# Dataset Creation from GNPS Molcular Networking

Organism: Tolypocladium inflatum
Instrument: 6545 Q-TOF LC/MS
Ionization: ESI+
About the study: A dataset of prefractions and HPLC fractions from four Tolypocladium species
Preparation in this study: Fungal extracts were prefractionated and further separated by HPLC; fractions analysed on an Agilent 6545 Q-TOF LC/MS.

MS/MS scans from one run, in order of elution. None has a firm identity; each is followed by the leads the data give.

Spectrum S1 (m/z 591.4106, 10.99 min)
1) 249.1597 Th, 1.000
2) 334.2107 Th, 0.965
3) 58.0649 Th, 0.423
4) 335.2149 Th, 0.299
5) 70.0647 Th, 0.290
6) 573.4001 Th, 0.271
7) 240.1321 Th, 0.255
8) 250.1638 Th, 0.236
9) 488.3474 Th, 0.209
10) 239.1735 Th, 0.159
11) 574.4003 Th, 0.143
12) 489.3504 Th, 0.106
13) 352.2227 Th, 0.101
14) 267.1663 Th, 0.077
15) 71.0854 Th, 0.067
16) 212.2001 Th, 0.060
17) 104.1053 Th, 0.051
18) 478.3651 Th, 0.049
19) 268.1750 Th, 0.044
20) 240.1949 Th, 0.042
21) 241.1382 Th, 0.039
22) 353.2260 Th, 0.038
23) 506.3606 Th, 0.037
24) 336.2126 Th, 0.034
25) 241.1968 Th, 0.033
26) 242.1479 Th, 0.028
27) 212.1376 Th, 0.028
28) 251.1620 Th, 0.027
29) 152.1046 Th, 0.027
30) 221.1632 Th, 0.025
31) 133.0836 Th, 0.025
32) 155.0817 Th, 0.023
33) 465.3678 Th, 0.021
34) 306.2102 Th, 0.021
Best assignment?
By mass alone: 71.0854 C5H11+, 70.0647 C4H8N+, 58.0649 C3H8N+. Candidate ion formulas, none certain: C32H55N4O6+ (score 0.27, explains 81%).

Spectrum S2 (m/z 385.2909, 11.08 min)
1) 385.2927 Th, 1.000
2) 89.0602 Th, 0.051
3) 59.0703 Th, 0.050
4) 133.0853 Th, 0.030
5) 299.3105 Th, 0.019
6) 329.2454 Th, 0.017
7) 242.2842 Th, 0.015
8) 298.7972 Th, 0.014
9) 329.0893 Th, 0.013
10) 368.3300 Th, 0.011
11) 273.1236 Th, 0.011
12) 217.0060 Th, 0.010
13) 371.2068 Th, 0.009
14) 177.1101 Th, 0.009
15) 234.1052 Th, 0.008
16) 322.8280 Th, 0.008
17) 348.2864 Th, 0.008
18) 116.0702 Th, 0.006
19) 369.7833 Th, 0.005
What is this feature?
Composition C20H42NaO5+; not identified further. This ion alone may not settle the call.

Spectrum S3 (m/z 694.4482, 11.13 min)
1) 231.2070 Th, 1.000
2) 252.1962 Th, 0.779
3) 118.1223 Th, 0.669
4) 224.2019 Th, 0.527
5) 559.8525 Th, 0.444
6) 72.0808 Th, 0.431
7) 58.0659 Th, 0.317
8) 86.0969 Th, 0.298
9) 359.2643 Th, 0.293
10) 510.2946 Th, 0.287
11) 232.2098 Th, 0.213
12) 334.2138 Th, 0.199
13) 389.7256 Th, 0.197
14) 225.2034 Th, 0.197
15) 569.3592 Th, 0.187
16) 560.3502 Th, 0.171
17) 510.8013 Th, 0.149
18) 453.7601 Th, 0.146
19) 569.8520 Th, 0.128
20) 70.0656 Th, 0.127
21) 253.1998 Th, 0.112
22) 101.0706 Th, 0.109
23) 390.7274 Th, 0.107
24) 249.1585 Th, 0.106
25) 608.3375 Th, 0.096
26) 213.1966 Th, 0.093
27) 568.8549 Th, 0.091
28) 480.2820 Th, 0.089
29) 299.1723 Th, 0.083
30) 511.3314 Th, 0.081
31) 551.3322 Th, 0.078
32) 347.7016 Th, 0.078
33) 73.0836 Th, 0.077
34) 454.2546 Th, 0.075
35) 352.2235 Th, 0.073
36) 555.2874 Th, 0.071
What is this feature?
By mass alone: 118.1223 C6H16NO+, 101.0706 C4H9N2O+, 86.0969 C5H12N+, 72.0808 C4H10N+, 70.0656 C4H8N+.
